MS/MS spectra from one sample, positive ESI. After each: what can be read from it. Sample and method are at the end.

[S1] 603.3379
415.2338  100.0 C21H35O8+
227.1268  55.1 C12H19O4+
397.2220  49.4 C21H33O7+
585.3276  46.2 C30H49O11+ (H2O lost)
567.3166  35.5 C30H47O10+ (2 H2O lost)
416.2371  25.5
586.3306  16.5
398.2258  13.9
568.3193  11.5
171.0992  7.9 C9H15O3+
189.1100  7.0 C9H17O4+
228.1306  6.6
549.3044  6.5 C30H45O9+ (3 H2O lost)
379.2121  5.2 C21H31O6+
245.1373  4.9 C12H21O5+
587.3366  4.2
417.2425  3.5
125.0926  3.1
550.3096  2.8
569.3224  2.4
Interpretation: Tentative composition C30H51O12+. Retention time: 4.0 min.

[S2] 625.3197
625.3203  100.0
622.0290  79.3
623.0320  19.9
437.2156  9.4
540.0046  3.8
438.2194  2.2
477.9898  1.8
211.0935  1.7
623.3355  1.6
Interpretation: Tentative composition C30H50NaO12+. This ion alone may not settle the call. Retention time: 4.0 min.

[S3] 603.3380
415.2328  100.0 C21H35O8+
227.1277  62.8 C12H19O4+
397.2226  58.6 C21H33O7+
585.3273  37.8 C30H49O11+ (H2O lost)
567.3156  29.0 C30H47O10+ (2 H2O lost)
416.2364  21.2
586.3296  15.7
189.1123  11.6 C9H17O4+
568.3213  11.6
171.0992  10.8 C9H15O3+
398.2235  10.6
228.1302  8.9
379.2169  8.8
417.2375  7.1
549.3090  7.0 C30H45O9+ (3 H2O lost)
245.1389  5.9 C12H21O5+
401.2192  5.2 C20H33O8+
429.2492  4.2 C22H37O8+
550.3100  4.1
601.3752  4.1
241.1400  4.1 C13H21O4+
125.0921  3.9
Interpretation: Tentative composition C30H51O12+. Retention time: 4.0 min.

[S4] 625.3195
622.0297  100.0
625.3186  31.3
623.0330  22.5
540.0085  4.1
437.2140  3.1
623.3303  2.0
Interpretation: Tentative composition C30H50NaO12+. This ion alone may not settle the call. Much of the strong signal is not assigned to this ion. Retention time: 4.0 min.

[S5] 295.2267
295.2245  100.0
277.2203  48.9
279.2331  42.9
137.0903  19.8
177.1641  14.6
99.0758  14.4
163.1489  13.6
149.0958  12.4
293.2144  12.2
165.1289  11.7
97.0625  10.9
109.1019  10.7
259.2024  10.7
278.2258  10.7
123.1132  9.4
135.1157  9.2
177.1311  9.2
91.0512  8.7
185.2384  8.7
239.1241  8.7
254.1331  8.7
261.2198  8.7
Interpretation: Tentative composition C18H31O3+. Retention time: 4.0 min.

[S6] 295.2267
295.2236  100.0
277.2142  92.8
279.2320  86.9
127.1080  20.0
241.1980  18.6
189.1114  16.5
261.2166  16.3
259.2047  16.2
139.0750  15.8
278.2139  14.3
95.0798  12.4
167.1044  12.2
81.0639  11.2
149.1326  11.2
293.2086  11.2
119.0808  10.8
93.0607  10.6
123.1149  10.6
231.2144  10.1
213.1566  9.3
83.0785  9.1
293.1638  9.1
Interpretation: Composition C18H31O3+; not identified further. Retention time: 4.0 min.

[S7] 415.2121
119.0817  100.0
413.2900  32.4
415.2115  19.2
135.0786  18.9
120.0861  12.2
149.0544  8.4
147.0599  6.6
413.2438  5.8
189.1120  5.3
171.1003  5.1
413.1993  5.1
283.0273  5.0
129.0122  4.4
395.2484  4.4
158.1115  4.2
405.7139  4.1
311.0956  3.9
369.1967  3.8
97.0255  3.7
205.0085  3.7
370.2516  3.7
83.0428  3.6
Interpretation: C24H31O6+; most likely C24H30O6 as [M+H]+. No structure assigned. Much of the strong signal is not assigned to this ion. Retention time: 4.0 min.

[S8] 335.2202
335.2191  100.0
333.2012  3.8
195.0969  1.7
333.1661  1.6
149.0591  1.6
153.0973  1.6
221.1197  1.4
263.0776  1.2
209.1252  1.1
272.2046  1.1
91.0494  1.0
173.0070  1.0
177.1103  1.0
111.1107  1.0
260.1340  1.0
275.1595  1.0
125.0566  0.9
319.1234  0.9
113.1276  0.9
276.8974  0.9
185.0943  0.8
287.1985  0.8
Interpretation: Tentative composition C18H32NaO4+. A better scan would help confirm this. Retention time: 4.0 min.

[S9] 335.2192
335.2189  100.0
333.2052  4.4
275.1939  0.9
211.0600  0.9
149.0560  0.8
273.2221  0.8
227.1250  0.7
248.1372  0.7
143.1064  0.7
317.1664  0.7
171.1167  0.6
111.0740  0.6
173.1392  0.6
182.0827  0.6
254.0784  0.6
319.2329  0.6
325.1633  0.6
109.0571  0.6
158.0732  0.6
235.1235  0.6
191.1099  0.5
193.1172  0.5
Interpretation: Tentative composition C18H32NaO4+. A better scan would help confirm this. Retention time: 4.1 min.

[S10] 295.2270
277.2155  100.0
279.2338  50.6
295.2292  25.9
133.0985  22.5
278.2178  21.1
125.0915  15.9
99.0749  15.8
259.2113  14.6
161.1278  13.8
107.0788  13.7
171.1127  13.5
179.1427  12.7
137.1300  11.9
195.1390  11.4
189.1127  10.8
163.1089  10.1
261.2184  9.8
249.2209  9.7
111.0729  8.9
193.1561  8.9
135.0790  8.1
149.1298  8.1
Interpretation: Composition C18H31O3+; not identified further. Retention time: 4.1 min.

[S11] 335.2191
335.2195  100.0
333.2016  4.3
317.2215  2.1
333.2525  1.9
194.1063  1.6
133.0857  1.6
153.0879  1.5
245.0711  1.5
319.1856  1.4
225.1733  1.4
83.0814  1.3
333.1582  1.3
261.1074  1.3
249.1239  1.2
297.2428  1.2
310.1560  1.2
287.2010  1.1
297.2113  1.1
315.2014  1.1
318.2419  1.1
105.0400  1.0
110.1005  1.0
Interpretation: Tentative composition C18H32NaO4+. A better scan would help confirm this. Retention time: 4.1 min.

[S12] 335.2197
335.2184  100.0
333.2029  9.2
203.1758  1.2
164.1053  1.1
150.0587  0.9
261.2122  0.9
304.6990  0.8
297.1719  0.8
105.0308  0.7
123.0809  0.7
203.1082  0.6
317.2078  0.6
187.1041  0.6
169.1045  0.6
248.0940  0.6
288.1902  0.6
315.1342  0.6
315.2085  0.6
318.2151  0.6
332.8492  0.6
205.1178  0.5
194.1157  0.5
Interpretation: Tentative composition C18H32NaO4+. A better scan would help confirm this. Retention time: 4.1 min.

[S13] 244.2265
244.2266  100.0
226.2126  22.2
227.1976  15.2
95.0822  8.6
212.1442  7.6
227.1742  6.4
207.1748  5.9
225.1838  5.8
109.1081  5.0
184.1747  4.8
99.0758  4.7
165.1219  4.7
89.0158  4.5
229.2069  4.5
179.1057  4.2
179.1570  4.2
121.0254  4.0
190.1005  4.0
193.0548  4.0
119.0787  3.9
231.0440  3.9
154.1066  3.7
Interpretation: Tentative composition C14H30NO2+. Retention time: 4.1 min.

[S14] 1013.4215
1013.4177  100.0 precursor
953.3986  14.8
954.4036  4.5
893.3705  2.8
773.3425  2.7
833.3558  2.6 C40H58NaO17+
894.3806  2.3
955.4015  2.1
1010.5161  2.1
195.1086  1.9
1009.4957  1.9
653.3135  1.8
593.2751  1.8
834.3574  1.8
1011.4464  1.8
812.3829  1.5
1009.5643  1.5
479.2966  1.4
1011.5400  1.4
954.3442  1.3
713.3110  1.3
979.5747  1.2
Interpretation: Tentative composition C46H70NaO23+. A better scan would help confirm this. Retention time: 4.1 min.

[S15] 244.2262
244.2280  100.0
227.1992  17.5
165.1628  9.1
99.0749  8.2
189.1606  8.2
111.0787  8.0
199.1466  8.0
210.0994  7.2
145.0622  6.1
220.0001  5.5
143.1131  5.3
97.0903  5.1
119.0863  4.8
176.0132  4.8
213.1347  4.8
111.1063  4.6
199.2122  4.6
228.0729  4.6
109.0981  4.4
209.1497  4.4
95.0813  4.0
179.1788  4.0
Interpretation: Tentative composition C14H30NO2+. Retention time: 4.1 min.

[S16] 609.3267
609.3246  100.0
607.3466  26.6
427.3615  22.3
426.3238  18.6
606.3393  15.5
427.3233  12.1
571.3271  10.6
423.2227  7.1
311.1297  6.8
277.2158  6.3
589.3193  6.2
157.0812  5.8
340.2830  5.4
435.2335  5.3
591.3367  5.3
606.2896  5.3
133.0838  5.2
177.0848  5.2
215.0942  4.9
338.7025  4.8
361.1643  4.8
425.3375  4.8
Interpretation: Tentative composition C30H50NaO11+. This ion alone may not settle the call. Retention time: 4.1 min.

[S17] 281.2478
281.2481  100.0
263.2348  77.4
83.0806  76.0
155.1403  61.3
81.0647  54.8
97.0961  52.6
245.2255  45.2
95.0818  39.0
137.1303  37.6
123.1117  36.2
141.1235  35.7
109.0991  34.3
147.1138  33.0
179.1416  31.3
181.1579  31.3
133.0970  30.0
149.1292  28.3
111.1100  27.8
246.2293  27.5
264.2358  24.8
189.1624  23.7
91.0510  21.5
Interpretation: Composition C18H33O2+; not identified further. Much of the strong signal is not assigned to this ion. Retention time: 4.2 min.

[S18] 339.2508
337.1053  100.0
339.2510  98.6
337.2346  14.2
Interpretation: Tentative composition C18H36NaO4+. Retention time: 4.2 min.

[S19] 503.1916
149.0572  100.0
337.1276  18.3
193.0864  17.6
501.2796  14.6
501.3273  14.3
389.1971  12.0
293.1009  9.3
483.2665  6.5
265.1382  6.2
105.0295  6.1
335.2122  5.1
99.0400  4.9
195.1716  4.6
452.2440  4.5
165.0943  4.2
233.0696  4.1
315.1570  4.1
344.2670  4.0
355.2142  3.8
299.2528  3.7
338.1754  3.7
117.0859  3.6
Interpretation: Composition C26H31O10+; not identified further. A better scan would help confirm this. Much of the strong signal is not assigned to this ion. Retention time: 4.2 min.

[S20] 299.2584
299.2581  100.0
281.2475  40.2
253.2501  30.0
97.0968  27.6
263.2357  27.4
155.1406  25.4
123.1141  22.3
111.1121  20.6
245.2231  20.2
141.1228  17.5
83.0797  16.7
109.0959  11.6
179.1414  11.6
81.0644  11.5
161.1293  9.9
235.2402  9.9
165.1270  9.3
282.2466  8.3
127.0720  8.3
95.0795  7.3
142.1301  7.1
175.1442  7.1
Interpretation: Composition C18H35O3+; not identified further. A better scan would help confirm this. Retention time: 4.3 min.

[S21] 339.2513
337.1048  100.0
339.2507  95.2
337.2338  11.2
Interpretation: Tentative composition C18H36NaO4+. Retention time: 4.3 min.

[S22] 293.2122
293.2111  100.0 precursor
151.1113  18.8 C10H15O+
127.1099  7.0 C8H15O+
277.2204  5.9
99.0774  5.3
275.1997  5.1 C18H27O2+ (H2O lost)
179.1419  4.8 C12H19O+
149.1288  4.4
163.1104  4.4 C11H15O+
247.2035  4.2 C17H27O+ (CH2O2 lost)
140.1103  4.0
95.0797  3.5
177.1273  3.4 C12H17O+
81.0636  3.1
165.1263  3.0 C11H17O+
223.1309  3.0 C13H19O3+ (C5H10 lost)
180.1656  2.7
109.0287  2.5 C6H5O2+
205.1393  2.5
278.2339  2.5
274.1613  2.4
271.1584  2.3
Interpretation: Tentative composition C18H29O3+. Retention time: 4.3 min.
Structure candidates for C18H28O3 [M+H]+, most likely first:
0.10 Mueggelone, CCC=CCC1OC1C=CC1CCCCCCCC(=O)O1
0.09 2-(4-hydroxy-3,5-dipentylphenyl)acetic acid, CCCCCc1cc(CC(=O)O)cc(CCCCC)c1O
0.81 none of these

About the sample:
Species: Homo sapiens
MS platform: maXis
Sample: clinical group: healthy; material: skin
Project: DrugMetabolism
Tags: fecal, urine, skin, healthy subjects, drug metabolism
